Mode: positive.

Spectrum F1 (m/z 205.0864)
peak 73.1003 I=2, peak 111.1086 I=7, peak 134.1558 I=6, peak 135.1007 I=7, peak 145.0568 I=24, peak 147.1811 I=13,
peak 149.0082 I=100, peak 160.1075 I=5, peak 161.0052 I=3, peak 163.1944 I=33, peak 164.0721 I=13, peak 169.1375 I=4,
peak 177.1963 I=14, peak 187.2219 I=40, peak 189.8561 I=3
Best ion formula, uncertain: C12H13O3+. This scan alone may not settle the call. Some main peaks are unassigned, so the spectrum may be mixed. tR 956 s.

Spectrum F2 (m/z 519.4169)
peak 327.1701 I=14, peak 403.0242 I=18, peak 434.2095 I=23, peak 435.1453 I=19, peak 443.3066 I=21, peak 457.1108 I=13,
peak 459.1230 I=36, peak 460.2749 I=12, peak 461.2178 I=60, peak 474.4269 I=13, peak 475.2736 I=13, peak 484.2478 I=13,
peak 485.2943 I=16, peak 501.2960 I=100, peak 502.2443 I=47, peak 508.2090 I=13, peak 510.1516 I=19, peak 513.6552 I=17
Best ion formula, uncertain: C31H55N2O4+. This scan alone may not settle the call. tR 957 s.

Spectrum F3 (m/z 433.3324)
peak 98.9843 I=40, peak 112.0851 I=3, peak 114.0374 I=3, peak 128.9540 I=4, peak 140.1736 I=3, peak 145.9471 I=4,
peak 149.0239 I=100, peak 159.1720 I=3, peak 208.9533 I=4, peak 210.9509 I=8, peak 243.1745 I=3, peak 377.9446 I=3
Best ion formula, uncertain: C27H45O4+. Estimated probability 0.58. tR 961 s.
Peaks:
  149.0239 C8H5O3+
Candidates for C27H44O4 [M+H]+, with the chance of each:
  0.16 2-O-decyl 1-O-nonyl benzene-1,2-dicarboxylate, CCCCCCCCCCOC(=O)c1ccccc1C(=O)OCCCCCCCCC
  0.84 something else

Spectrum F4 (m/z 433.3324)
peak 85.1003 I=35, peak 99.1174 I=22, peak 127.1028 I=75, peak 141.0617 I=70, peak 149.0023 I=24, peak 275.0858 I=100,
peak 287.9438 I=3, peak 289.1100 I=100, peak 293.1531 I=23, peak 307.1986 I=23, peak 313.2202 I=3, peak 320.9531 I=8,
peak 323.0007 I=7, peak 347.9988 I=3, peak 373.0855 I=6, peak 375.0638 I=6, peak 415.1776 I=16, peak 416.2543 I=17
Best ion formula, uncertain: C27H45O4+. This scan alone may not settle the call. Some main peaks are unassigned, so the spectrum may be mixed. tR 962 s.

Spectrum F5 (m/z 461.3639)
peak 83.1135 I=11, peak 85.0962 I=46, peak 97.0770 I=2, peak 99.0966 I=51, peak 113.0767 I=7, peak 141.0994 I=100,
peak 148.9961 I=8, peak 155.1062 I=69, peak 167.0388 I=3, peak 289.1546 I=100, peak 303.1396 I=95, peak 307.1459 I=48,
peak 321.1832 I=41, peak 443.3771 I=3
Best ion formula, uncertain: C29H49O4+. This scan alone may not settle the call. Some main peaks are unassigned, so the spectrum may be mixed. tR 966 s.

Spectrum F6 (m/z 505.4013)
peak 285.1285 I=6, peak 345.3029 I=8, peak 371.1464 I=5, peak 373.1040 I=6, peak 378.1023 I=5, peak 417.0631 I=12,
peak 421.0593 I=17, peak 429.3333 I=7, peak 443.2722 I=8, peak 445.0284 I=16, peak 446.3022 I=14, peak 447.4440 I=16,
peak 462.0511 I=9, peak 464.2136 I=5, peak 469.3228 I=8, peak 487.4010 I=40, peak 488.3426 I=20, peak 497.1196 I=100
Best ion formula, uncertain: C30H53N2O4+. This scan alone may not settle the call. Some main peaks are unassigned, so the spectrum may be mixed. tR 967 s.

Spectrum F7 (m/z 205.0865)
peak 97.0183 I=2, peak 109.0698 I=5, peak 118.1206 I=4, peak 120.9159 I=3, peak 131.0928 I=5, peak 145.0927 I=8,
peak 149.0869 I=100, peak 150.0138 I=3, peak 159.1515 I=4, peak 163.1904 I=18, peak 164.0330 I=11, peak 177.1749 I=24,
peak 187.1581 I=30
Best ion formula, uncertain: C12H13O3+. This scan alone may not settle the call. Some main peaks are unassigned, so the spectrum may be mixed. tR 972 s.

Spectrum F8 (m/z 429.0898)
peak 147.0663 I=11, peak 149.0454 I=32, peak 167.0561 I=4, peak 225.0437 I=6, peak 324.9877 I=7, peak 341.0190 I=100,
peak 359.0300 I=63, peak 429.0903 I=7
Reads as siloxane background ion. Estimated probability 0.95. tR 973 s.

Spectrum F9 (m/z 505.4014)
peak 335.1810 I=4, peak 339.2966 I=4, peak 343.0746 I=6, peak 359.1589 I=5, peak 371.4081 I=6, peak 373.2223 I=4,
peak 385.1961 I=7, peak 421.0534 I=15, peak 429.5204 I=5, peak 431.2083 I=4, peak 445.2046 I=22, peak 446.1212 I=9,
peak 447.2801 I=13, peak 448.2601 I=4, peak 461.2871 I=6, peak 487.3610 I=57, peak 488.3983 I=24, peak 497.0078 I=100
Best ion formula, uncertain: C30H53N2O4+. This scan alone may not settle the call. tR 978 s.

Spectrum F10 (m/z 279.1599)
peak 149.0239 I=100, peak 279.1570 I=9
C16H23O4+; most likely C16H22O4 as [M+H]+. No structure assigned. Estimated probability 0.89. tR 979 s.
Peaks:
  149.0239 C8H5O3+
  279.1570 precursor
Candidates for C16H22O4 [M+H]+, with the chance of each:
  0.26 Dibutyl phthalate, CCCCOC(=O)c1ccccc1C(=O)OCCCC
  0.05 Octyl hydrogen phthalate, CCCCCCCCOC(=O)c1ccccc1C(=O)O
  0.04 Diisobutyl phthalate, CC(C)COC(=O)c1ccccc1C(=O)OCC(C)C
  0.65 something else

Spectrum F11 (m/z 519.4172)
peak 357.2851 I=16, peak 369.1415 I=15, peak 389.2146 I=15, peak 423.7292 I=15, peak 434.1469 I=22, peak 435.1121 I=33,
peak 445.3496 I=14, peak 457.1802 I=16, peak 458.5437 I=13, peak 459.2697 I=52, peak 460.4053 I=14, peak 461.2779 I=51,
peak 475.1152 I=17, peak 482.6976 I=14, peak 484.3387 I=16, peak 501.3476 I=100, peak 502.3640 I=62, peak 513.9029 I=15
Best ion formula, uncertain: C31H55N2O4+. This scan alone may not settle the call. tR 981 s.

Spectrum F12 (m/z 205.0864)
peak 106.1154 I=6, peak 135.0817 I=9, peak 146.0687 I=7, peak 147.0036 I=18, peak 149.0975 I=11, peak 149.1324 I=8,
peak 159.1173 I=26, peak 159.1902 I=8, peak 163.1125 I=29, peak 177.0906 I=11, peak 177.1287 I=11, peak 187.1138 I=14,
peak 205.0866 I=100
Best ion formula, uncertain: C12H13O3+. This scan alone may not settle the call. tR 984 s.

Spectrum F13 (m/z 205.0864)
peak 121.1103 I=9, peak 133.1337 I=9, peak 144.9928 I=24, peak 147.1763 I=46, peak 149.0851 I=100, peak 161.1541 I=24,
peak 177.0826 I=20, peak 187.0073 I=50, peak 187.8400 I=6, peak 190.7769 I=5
Best ion formula, uncertain: C12H13O3+. This scan alone may not settle the call. Some main peaks are unassigned, so the spectrum may be mixed. tR 985 s.

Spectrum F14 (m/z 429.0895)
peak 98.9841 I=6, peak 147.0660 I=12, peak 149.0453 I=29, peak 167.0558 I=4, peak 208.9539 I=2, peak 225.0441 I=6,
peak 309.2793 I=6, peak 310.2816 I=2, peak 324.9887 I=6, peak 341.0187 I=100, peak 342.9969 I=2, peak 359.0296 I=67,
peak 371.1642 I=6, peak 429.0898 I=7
Reads as siloxane background ion. Estimated probability 0.95. tR 985 s.

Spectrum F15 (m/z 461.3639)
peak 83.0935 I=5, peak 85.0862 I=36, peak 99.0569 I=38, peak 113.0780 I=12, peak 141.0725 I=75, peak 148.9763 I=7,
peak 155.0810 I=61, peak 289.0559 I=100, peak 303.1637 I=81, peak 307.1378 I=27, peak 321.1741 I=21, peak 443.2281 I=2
Best ion formula, uncertain: C29H49O4+. This scan alone may not settle the call. Some main peaks are unassigned, so the spectrum may be mixed. tR 989 s.

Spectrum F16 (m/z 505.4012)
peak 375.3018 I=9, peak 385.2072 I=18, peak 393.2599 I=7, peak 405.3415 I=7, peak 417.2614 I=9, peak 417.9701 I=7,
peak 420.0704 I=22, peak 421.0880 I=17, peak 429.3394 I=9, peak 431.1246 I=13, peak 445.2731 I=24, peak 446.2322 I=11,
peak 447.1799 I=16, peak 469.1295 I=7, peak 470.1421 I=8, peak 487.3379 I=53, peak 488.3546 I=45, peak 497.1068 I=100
Best ion formula, uncertain: C30H53N2O4+. This scan alone may not settle the call. tR 990 s.

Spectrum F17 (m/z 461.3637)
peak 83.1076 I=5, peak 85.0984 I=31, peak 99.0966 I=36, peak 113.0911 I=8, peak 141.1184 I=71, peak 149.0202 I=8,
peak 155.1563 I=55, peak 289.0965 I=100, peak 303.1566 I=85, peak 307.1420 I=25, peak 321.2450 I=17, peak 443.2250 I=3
The ion is C29H49O4+. This scan alone may not settle the call. Some main peaks are unassigned, so the spectrum may be mixed. tR 997 s.

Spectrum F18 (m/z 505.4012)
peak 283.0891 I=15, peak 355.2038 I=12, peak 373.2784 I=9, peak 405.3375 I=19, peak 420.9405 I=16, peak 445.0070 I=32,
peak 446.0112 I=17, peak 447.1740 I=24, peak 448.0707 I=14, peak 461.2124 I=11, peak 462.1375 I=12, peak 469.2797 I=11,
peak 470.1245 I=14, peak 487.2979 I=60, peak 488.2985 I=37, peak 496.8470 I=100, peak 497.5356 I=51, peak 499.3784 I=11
Best ion formula, uncertain: C30H53N2O4+. This scan alone may not settle the call. Some main peaks are unassigned, so the spectrum may be mixed. tR 998 s.

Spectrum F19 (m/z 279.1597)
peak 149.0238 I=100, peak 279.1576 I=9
C16H23O4+; most likely C16H22O4 as [M+H]+. No structure assigned. Likely class: Benzene and substituted derivatives. Estimated probability 0.83. tR 998 s.
Peaks:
  149.0238 C8H5O3+
  279.1576 precursor
Candidates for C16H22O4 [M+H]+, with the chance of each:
  0.26 Dibutyl phthalate, CCCCOC(=O)c1ccccc1C(=O)OCCCC
  0.06 Octyl hydrogen phthalate, CCCCCCCCOC(=O)c1ccccc1C(=O)O
  0.05 Diisobutyl phthalate, CC(C)COC(=O)c1ccccc1C(=O)OCC(C)C
  0.63 something else

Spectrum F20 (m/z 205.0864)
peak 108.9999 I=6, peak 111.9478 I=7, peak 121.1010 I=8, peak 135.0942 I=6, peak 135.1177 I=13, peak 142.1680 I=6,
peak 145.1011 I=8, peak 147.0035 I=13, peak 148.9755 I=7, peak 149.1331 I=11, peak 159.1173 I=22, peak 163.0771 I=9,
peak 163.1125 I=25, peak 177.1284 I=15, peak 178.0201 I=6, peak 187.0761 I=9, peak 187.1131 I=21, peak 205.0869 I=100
Best ion formula, uncertain: C12H13O3+. This scan alone may not settle the call. tR 1002 s.

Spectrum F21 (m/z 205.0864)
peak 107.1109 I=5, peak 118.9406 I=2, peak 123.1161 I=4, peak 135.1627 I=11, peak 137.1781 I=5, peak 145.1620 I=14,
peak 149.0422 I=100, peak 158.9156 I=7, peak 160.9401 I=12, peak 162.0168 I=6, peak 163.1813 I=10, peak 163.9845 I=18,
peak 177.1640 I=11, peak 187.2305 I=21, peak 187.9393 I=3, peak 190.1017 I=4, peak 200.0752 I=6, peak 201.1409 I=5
Best ion formula, uncertain: C12H13O3+. Possibly formed in the source. Some main peaks are unassigned, so the spectrum may be mixed. tR 1002 s.

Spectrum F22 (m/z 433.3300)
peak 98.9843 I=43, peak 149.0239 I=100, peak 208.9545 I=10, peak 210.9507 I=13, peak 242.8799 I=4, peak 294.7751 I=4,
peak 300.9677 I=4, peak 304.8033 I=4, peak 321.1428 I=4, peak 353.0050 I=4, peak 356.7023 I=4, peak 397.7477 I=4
Best ion formula, uncertain: C27H45O4+. Estimated probability 0.58. tR 1006 s.
Peaks:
  149.0239 C8H5O3+
Candidates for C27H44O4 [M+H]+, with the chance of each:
  0.16 2-O-decyl 1-O-nonyl benzene-1,2-dicarboxylate, CCCCCCCCCCOC(=O)c1ccccc1C(=O)OCCCCCCCCC
  0.84 something else

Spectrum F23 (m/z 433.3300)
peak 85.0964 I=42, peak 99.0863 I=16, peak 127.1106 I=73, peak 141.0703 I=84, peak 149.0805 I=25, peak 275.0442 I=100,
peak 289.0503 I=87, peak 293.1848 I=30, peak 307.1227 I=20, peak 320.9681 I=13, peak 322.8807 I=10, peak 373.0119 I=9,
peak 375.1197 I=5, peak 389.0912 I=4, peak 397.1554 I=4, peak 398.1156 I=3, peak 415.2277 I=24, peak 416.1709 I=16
Best ion formula, uncertain: C27H45O4+. This scan alone may not settle the call. Some main peaks are unassigned, so the spectrum may be mixed. tR 1007 s.

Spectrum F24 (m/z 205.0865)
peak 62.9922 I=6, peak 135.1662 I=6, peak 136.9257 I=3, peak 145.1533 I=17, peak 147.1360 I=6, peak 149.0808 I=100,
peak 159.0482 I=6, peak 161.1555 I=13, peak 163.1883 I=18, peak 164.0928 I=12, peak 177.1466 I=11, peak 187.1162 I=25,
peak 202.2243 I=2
Best ion formula, uncertain: C12H13O3+. This scan alone may not settle the call. Some main peaks are unassigned, so the spectrum may be mixed. tR 1015 s.

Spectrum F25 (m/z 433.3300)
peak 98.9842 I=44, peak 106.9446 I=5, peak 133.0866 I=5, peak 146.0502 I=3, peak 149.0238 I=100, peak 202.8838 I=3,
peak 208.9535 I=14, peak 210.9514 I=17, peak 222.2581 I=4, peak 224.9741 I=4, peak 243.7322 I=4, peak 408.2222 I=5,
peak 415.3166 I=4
Best ion formula, uncertain: C27H45O4+. Estimated probability 0.58. tR 1017 s.
Peaks:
  149.0238 C8H5O3+
Candidates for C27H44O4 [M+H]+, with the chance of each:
  0.16 2-O-decyl 1-O-nonyl benzene-1,2-dicarboxylate, CCCCCCCCCCOC(=O)c1ccccc1C(=O)OCCCCCCCCC
  0.84 something else

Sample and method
Acquired on: LTQ Velos ETD
Study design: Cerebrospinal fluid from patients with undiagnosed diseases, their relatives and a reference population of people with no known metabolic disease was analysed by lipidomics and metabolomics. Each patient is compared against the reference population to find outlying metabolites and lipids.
Run type: blank
Method: LC-MS/MS lipidomics, positive mode
Data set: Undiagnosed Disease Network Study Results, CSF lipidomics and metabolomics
